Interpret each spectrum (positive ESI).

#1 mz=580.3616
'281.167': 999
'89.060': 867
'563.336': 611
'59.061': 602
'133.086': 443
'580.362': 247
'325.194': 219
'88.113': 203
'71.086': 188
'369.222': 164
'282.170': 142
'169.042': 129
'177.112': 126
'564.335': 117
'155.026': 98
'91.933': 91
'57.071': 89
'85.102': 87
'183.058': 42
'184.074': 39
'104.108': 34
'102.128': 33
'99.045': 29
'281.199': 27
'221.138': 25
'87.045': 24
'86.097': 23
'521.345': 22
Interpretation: Main product ions: 563.336 C29H52ClO8+, 281.167 C17H26ClO+. Best ion formula, uncertain: C29H55ClNO8+. Estimated probability 0.64. Retention time: 3.5 min.

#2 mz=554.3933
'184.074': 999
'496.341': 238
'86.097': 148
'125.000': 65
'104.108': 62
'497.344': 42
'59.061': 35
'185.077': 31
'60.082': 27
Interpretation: C26H57N3O7P+; most likely C26H53N2O7P as [M+NH4]+. No structure assigned. Estimated probability 0.71. Retention time: 3.7 min.

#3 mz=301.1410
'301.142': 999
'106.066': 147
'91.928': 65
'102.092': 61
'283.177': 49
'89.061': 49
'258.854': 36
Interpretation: Small ions: 106.066 C7H8N+, 89.061 C4H9O2+. Commonly read as 89.061 (polyethylene glycol unit), though other structures fit. Retention time: 3.5 min.

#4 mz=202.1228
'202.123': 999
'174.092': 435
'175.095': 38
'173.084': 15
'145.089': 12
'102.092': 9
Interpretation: Tentatively 6-ethoxy-2,4-dimethylquinoline, CCOc1ccc2nc(C)cc(C)c2c1 (C13H15NO, [M+H]+). Estimated probability 0.67. Retention time: 3.7 min.
Structure candidates for C13H15NO [M+H]+, most likely first: 6-ethoxy-2,4-dimethylquinoline, CCOc1ccc2nc(C)cc(C)c2c1, p=67%; none of these, p=33%

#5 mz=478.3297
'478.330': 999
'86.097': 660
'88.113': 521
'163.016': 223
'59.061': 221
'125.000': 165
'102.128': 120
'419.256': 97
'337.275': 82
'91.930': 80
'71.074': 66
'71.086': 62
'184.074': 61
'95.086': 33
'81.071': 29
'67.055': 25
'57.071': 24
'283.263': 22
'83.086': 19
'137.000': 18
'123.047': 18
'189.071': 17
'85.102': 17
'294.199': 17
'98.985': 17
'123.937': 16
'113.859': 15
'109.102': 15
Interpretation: Main product ions: 88.113 C5H14N+, 86.097 C5H12N+. Likely the lipid LPC 16:0 (C24H50NO7P, [M+H-H2O]+). Estimated probability 0.74. Retention time: 3.7 min.

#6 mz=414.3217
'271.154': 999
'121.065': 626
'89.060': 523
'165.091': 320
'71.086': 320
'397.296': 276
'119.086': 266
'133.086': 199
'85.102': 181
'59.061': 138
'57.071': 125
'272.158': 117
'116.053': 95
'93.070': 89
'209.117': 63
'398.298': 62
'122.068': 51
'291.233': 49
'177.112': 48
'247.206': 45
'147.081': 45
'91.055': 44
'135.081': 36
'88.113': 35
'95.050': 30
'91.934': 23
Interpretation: [M+NH4]+ of C23H40O5; a weak lead is nonoxynol 4, CCCCCCCCCc1ccc(OCCOCCOCCOCCO)cc1 or something close to it. Estimated probability 0.51. Retention time: 3.7 min.
Structure candidates for C23H40O5 [M+NH4]+, most likely first: CCCCCCC(C)(C)c1ccc(OCCOCCOCCOCCO)cc1, p=30%; nonoxynol 4, CCCCCCCCCc1ccc(OCCOCCOCCOCCO)cc1, p=19%; none of these, p=51%

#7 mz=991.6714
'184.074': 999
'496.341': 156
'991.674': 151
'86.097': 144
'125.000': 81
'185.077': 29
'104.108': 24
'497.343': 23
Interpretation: Best ion formula, uncertain: C48H101N2O14P2+. Estimated probability 0.73. Retention time: 3.6 min.

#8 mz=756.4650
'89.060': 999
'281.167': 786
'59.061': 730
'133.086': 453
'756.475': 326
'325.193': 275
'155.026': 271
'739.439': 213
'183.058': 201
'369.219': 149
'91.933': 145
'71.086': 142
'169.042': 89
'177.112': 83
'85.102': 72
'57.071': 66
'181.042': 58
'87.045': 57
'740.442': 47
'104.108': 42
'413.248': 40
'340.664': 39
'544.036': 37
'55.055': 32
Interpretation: Formula candidates: C38H66N3O12+ (score 0.37, explains 90%). Precursor loses NH3 to 739.439. Small ions: 89.060 C4H9O2+, 87.045 C4H7O2+, 85.102 C6H13+, 71.086 C5H11+, 59.061 C2H7N2+, 57.071 C4H9+. Commonly read as 89.060 (polyethylene glycol unit), though other structures fit. Retention time: 3.5 min.

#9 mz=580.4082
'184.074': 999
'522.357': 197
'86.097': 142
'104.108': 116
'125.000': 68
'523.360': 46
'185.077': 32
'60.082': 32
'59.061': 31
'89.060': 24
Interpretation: Best ion formula, uncertain: C28H59N3O7P+. Estimated probability 0.74. Retention time: 3.8 min.

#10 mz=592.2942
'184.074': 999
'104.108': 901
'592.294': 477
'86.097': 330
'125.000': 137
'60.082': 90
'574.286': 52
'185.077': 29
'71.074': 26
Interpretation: Small ions: 104.108 C5H14NO+, 86.097 C5H12N+, 60.082 C3H10N+. Commonly read as 104.108 (choline), though other structures fit. Retention time: 3.9 min.

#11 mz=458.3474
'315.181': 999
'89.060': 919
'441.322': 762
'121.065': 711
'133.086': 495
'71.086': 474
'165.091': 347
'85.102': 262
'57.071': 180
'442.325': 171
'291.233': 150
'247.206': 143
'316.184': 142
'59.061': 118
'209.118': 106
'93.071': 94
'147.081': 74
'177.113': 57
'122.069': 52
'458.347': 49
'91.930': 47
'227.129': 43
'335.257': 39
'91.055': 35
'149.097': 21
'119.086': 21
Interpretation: [M+NH4]+ of C25H44O6; a weak lead is CCCCCCCCCc1ccc(OCCOCCOCCOCCOCCO)cc1 or something close to it. Class: Benzene and substituted derivatives. Estimated probability 0.51. Retention time: 3.6 min.
Structure candidates for C25H44O6 [M+NH4]+, most likely first: CCCCCCC(C)(C)c1ccc(OCCOCCOCCOCCOCCO)cc1, p=28%; CCCCCCCCCc1ccc(OCCOCCOCCOCCOCCO)cc1, p=14%; none of these, p=58%

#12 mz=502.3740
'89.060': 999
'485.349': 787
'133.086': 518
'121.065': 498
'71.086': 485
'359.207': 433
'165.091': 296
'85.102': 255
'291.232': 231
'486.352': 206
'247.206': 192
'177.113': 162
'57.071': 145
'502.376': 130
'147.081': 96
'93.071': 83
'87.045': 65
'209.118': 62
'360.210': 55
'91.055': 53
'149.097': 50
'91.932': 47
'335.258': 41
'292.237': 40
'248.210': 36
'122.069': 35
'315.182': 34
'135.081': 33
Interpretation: [M+NH4]+ of C27H48O7; a weak lead is CCCCCCCCCc1ccc(OCCOCCOCCOCCOCCOCCO)cc1 or something close to it. Class: Benzene and substituted derivatives. Estimated probability 0.51. Retention time: 3.5 min.
Structure candidates for C27H48O7 [M+NH4]+, most likely first: CCCCCCC(C)(C)c1ccc(OCCOCCOCCOCCOCCOCCO)cc1, p=21%; CCCCCCCCCc1ccc(OCCOCCOCCOCCOCCOCCO)cc1, p=14%; none of these, p=65%

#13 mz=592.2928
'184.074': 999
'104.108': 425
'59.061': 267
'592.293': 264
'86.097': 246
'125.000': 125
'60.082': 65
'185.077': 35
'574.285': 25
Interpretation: Small ions: 104.108 C5H14NO+, 86.097 C5H12N+, 60.082 C3H10N+, 59.061 C2H7N2+. Commonly read as 104.108 (choline), though other structures fit. Retention time: 3.6 min.

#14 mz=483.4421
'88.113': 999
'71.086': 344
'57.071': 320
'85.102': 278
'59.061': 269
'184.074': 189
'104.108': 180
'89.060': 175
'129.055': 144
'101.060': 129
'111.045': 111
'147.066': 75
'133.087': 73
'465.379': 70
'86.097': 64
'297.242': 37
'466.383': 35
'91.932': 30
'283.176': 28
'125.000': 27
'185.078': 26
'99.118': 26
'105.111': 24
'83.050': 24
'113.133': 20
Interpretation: Composition C30H59O4+; not identified further. A better scan would help confirm this. Retention time: 3.7 min.

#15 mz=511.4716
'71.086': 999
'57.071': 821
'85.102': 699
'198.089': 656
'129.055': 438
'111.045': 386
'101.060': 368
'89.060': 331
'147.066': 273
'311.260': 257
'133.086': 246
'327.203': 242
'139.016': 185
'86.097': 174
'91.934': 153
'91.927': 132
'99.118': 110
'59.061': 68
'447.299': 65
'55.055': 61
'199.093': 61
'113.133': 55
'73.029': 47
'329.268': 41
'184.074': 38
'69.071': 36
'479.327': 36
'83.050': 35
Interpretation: Small ions: 99.118 C7H15+, 89.060 C4H9O2+, 86.097 C5H12N+, 85.102 C6H13+, 71.086 C5H11+, 59.061 C2H7N2+, 57.071 C4H9+, 55.055 C4H7+. Commonly read as 89.060 (polyethylene glycol unit), though other structures fit. Retention time: 3.8 min.

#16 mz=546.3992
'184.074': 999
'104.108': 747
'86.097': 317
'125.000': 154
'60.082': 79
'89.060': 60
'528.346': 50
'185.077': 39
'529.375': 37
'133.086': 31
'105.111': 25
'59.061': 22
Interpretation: Small ions: 104.108 C5H14NO+, 89.060 C4H9O2+, 86.097 C5H12N+, 60.082 C3H10N+. Commonly read as 104.108 (choline), though other structures fit. Retention time: 3.5 min.

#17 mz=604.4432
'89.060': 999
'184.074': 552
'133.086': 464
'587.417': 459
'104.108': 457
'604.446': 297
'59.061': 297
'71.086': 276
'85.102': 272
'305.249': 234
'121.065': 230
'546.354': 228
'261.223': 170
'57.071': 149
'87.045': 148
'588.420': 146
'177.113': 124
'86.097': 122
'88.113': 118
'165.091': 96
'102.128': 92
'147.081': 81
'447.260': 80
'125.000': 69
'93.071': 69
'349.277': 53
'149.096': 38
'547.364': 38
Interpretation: Precursor loses NH3 to 587.417. Small ions: 104.108 C5H14NO+, 89.060 C4H9O2+, 87.045 C4H7O2+, 86.097 C5H12N+, 85.102 C6H13+, 71.086 C5H11+, 59.061 C2H7N2+, 57.071 C4H9+. Commonly read as 104.108 (choline), 89.060 (polyethylene glycol unit), though other structures fit. Retention time: 3.7 min.

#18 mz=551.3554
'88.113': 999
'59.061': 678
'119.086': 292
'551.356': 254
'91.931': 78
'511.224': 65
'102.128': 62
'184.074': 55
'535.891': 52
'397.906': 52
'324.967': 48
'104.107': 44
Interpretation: Composition C29H52NaO8+; not identified further. This ion alone may not settle the call. Much of the strong signal is not assigned to this ion. Retention time: 3.5 min.

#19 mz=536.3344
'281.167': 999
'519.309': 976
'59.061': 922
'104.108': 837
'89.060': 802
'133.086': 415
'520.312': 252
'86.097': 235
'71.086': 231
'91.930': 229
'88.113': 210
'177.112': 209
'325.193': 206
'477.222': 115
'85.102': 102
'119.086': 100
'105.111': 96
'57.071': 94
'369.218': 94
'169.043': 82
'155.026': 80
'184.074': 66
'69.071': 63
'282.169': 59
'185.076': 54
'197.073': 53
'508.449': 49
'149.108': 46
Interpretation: Precursor loses NH3 to 519.309. Small ions: 119.086 C9H11+, 104.108 C5H14NO+, 89.060 C4H9O2+, 88.113 C5H14N+, 86.097 C5H12N+, 85.102 C6H13+, 71.086 C5H11+, 59.061 C2H7N2+. Commonly read as 104.108 (choline), 89.060 (polyethylene glycol unit), though other structures fit. Retention time: 3.8 min.

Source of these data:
Organism: Homo sapiens
Instrument: Q-Exactive
Preparation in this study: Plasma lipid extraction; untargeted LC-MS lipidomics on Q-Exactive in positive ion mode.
Material: plasma
Method: positive mode LC-MS, Q-Exactive
Clinical group: normal control
Data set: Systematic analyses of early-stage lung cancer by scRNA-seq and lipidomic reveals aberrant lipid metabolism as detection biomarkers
Keywords: lung cancer, early detection, lipidomics, plasma
